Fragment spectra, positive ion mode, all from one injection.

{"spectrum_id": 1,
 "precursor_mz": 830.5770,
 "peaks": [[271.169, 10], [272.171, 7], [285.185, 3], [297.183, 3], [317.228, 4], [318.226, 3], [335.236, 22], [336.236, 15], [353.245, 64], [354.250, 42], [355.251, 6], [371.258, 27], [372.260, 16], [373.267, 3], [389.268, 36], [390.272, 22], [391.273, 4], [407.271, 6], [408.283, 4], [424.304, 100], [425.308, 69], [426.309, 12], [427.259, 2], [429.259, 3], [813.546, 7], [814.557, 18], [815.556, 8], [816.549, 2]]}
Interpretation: [2M+NH4]+ of C24H38O5; a weak lead is 3-alpha-7-beta-12-keto, CC(CCC(=O)O)C1CCC2C3C(O)CC4CC(O)CCC4(C)C3CC(=O)C12C or something close to it. This ion alone may not settle the call. Eluted at 901 s.
Peak assignments: 271.169: C18H23O2+ | 335.236: C24H31O+ | 336.236: C16H34NO6+ | 353.245: C24H33O2+ | 354.250: C16H36NO7+ | 371.258: C24H35O3+ | 389.268: C24H37O4+ | 407.271: C31H35+ | 424.304: C24H42NO5+ | 813.546: C48H77O10+ (loss of NH3)

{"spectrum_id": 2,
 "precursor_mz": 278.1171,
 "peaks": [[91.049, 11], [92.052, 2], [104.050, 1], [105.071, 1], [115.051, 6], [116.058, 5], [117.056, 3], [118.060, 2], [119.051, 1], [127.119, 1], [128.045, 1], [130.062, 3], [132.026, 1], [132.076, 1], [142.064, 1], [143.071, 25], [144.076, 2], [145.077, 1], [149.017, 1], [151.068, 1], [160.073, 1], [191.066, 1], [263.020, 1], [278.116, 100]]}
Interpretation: Ranked ion formulas (unconfirmed): C10H20N3O4S+ 0.13. Eluted at 877 s.

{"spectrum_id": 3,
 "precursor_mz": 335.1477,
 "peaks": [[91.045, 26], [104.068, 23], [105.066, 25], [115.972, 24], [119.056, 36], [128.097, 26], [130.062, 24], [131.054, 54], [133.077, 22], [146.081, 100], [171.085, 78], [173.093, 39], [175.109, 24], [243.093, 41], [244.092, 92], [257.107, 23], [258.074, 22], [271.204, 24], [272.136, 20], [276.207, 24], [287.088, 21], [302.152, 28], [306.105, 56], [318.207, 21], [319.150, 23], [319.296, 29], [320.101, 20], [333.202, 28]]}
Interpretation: Neutral losses: C6H10O5 to 173.093. Small ions: 104.068 C4H10NO2+. Eluted at 956 s.

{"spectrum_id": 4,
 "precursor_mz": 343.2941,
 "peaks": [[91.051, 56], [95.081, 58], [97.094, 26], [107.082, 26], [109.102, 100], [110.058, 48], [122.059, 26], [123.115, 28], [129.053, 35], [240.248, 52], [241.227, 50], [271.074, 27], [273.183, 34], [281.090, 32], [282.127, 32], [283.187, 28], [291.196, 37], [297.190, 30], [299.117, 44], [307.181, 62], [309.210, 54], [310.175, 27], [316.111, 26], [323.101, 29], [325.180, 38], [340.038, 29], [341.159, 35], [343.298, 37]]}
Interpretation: Tentative composition C19H39N2O3+. This scan alone may not settle the call. Much of the strong signal is not assigned to this ion. Eluted at 959 s.

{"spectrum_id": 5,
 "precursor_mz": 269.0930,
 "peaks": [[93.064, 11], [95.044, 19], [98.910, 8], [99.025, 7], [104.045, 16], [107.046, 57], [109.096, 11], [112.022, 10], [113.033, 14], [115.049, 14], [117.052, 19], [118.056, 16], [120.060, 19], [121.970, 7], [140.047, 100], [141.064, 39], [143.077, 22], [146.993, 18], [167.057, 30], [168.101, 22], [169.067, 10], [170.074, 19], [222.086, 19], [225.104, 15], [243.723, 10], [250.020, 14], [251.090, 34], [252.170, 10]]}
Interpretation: Neutral losses: CO2 to 225.104, C5H7NO3 to 140.047. Small ions: 117.052 C5H9O3+. Eluted at 860 s.

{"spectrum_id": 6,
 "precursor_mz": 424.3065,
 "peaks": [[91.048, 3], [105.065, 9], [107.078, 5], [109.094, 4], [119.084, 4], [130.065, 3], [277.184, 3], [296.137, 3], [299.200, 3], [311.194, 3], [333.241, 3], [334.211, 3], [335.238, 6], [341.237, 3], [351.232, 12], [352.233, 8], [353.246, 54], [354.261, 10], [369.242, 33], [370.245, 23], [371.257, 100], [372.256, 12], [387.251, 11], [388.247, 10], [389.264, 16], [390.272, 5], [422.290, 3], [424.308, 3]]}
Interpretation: Likely formula C24H38O5 ([M+NH4]+, ion C24H42NO5+). Eluted at 951 s.
Peak assignments: 119.084: C9H11+ | 335.238: C24H31O+ (loss of H11NO4) | 353.246: C24H33O2+ (loss of H9NO3) | 354.261: C20H36NO4+ (loss of C4H6O) | 371.257: C24H35O3+ (loss of 2 H2O + NH3) | 372.256: C23H34NO3+ (loss of CH8O2) | 389.264: C24H37O4+ (loss of H2O + NH3) | 424.308: C24H42NO5+ precursor
Possible structures for C24H38O5 [M+NH4]+ (probability): 7-Ketodeoxycholic acid, CC(CCC(=O)O)C1CCC2C3C(=O)CC4CC(O)CCC4(C)C3CC(O)C12C (0.21) | 3-alpha-7-beta-12-keto, CC(CCC(=O)O)C1CCC2C3C(O)CC4CC(O)CCC4(C)C3CC(=O)C12C (0.14) | 3beta,7alpha,12alpha-Trihydroxychol-5-en-24-oic Acid, CC(CCC(=O)O)C1CCC2C3C(O)C=C4CC(O)CCC4(C)C3CC(O)C12C (0.06) | 3-Dehydrocholic acid, CC(CCC(=O)O)C1CCC2C3C(O)CC4CC(=O)CCC4(C)C3CC(O)C12C (0.05) | none of these (0.54)

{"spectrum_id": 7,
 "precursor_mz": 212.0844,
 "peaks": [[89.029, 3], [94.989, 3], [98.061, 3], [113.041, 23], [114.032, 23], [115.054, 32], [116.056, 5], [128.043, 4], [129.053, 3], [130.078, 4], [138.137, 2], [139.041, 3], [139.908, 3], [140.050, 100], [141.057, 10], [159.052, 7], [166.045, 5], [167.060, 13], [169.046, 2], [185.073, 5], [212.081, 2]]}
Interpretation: Ranked ion formulas (unconfirmed): C12H10N3O+ 0.11. Eluted at 827 s.

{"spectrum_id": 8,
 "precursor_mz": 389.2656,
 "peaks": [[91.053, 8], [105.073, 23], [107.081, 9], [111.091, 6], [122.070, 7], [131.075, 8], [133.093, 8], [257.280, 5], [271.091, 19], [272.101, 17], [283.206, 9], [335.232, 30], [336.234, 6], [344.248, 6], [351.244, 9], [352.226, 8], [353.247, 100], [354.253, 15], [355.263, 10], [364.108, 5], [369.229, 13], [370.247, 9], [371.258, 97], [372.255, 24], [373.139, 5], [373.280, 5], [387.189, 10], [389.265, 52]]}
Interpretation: Tentative composition C24H37O4+. Likely class: Steroids and steroid derivatives. Eluted at 830 s.
Peak assignments: 91.053: C7H7+ | 283.206: C20H27O+ | 335.232: C24H31O+ (loss of 3 H2O) | 353.247: C24H33O2+ (loss of 2 H2O) | 371.258: C24H35O3+ (loss of H2O) | 389.265: C24H37O4+ precursor
Possible structures for C24H36O4 [M+H]+ (probability): 3,12-Diketocholanic acid, CC(CCC(=O)O)C1CCC2C3CCC4CC(=O)CCC4(C)C3CC(=O)C12C (0.20) | 3beta-Hydroxy-11-oxo-5beta-chol-8-en-24-oic Acid, CC(CCC(=O)O)C1CCC2C3=C(C(=O)CC21C)C1(C)CCC(O)CC1CC3 (0.04) | none of these (0.76)

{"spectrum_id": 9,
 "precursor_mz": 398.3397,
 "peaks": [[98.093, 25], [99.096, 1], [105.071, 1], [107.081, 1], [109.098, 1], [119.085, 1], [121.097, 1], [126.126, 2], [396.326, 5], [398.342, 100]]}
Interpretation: Ion formula C27H44NO+; adduct and structure open. Eluted at 831 s.

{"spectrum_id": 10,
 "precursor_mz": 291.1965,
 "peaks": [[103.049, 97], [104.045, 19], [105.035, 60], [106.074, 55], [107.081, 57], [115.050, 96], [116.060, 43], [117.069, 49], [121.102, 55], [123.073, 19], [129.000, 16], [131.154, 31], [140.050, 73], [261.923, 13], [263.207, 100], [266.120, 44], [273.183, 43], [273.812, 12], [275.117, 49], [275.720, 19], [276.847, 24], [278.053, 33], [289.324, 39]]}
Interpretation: Neutral losses: H2O to 273.183. Small ions: 131.154 C7H19N2+, 121.102 C9H13+. Eluted at 925 s.

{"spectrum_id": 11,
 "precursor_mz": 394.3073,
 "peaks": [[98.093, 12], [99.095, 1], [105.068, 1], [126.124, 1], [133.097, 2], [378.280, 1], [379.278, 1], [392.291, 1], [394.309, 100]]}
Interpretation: Ion formula C27H40NO+; adduct and structure open. This scan alone may not settle the call. Eluted at 898 s.

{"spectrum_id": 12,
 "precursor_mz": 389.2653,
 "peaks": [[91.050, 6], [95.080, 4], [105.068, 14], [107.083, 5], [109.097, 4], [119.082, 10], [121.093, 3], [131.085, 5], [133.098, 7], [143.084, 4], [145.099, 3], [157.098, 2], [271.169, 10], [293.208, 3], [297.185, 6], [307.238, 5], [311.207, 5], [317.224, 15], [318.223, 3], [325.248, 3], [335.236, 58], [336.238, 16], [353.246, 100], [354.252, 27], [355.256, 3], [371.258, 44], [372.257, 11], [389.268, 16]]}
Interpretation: Likely formula C24H36O4 ([M+H]+, ion C24H37O4+). Likely class: Steroids and steroid derivatives. Eluted at 902 s.
Peak assignments: 105.068: C8H9+ | 131.085: C10H11+ | 143.084: C11H11+ | 271.169: C18H23O2+ | 307.238: C23H31+ (loss of CH6O4) | 317.224: C24H29+ (loss of H8O4) | 335.236: C24H31O+ (loss of 3 H2O) | 353.246: C24H33O2+ (loss of 2 H2O) | 371.258: C24H35O3+ (loss of H2O) | 389.268: C24H37O4+ precursor

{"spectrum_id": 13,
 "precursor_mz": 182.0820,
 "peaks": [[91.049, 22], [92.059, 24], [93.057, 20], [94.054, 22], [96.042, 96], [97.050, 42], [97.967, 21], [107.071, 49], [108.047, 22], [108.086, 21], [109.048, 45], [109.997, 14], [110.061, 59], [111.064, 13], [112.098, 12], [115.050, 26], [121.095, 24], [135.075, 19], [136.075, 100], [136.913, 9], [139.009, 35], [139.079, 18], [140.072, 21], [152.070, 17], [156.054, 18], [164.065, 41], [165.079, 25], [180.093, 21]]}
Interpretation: Likely formula C9H11NO3 ([M+H]+, ion C9H12NO3+). Much of the strong signal is not assigned to this ion. Eluted at 826 s.

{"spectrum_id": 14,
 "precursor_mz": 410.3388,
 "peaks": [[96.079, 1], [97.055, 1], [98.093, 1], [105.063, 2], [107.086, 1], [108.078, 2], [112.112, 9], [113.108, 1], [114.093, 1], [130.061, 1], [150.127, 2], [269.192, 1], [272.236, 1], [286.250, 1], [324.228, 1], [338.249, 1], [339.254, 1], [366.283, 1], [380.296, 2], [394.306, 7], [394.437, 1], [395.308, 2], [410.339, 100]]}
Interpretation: Small ions: 114.093 C6H12NO+, 113.108 C6H13N2+, 112.112 C7H14N+, 107.086 C8H11+. Ranked ion formulas (unconfirmed): C23H44N3O3+ 0.21. Eluted at 826 s.

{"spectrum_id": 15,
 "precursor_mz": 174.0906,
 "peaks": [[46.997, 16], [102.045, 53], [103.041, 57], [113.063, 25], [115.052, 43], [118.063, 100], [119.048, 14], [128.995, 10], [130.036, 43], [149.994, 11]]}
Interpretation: Tentative composition C11H12NO+. Eluted at 880 s.
Peak assignments: 115.052: C9H7+ (loss of C2H5NO) | 118.063: C8H8N+ (loss of C3H4O) | 119.048: C8H7O+ (loss of C3H5N)
Possible structures for C11H11NO [M+H]+ (probability): 1-indol-1-ylpropan-1-one, CCC(=O)n1ccc2ccccc21 (0.13) | none of these (0.87)

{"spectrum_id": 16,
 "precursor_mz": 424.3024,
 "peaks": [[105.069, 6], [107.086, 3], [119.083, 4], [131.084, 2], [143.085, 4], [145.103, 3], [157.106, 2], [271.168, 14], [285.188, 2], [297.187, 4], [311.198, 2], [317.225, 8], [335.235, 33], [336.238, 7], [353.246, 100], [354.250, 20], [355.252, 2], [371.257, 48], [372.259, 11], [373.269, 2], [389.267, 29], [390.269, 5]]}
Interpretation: Likely 7-Ketodeoxycholic acid, CC(CCC(=O)O)C1CCC2C3C(=O)CC4CC(O)CCC4(C)C3CC(O)C12C or a close isomer (C24H38O5, [M+NH4]+). Likely class: Steroids and steroid derivatives. Eluted at 903 s.
Peak assignments: 105.069: C8H9+ | 143.085: C11H11+ | 335.235: C24H31O+ (loss of H11NO4) | 353.246: C24H33O2+ (loss of H9NO3) | 371.257: C24H35O3+ (loss of 2 H2O + NH3) | 389.267: C24H37O4+ (loss of H2O + NH3)
Possible structures for C24H38O5 [M+NH4]+ (probability): 7-Ketodeoxycholic acid, CC(CCC(=O)O)C1CCC2C3C(=O)CC4CC(O)CCC4(C)C3CC(O)C12C (0.47) | none of these (0.53)

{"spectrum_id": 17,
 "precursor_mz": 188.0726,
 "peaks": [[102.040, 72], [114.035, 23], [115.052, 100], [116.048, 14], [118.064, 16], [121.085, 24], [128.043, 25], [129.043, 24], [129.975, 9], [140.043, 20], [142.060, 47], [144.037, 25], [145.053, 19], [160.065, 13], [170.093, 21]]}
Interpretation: Tentative composition C11H10NO2+. Much of the strong signal is not assigned to this ion. Eluted at 965 s.

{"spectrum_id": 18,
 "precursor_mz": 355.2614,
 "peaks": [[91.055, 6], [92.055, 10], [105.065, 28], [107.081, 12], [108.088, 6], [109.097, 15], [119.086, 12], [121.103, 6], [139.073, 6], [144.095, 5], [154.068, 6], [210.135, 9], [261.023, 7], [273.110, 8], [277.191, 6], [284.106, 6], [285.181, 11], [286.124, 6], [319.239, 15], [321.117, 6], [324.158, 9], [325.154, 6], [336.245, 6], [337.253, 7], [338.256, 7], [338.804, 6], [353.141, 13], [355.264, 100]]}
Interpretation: Tentative composition C24H35O2+. Eluted at 875 s.

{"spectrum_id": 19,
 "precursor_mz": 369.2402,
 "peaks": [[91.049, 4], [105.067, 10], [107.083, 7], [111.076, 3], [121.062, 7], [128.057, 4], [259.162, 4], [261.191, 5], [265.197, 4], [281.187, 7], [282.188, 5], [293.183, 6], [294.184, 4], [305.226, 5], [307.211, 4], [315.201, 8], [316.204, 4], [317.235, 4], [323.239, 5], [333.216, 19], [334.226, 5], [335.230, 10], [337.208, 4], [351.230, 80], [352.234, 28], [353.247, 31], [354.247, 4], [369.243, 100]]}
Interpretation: Neutral losses: H2O to 351.230, 2 H2O to 333.216. Ranked ion formulas (unconfirmed): C22H34NaO3+ 0.15. Eluted at 912 s.

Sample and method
Source: Bacteria (unidentified marine isolate)
Acquired on: micrOTOF-Q II
Study design: Marine bacteria isolates were grown in A1 liquid medium and extracted with ethyl acetate for molecular networking. Isolates are annotated with insecticidal and cytotoxic activity and origin.
Insecticidal activity class: C
Method: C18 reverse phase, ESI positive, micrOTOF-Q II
Medium: A1 liquid medium
Material: bacterial culture extract
Extract: ethyl acetate
Project: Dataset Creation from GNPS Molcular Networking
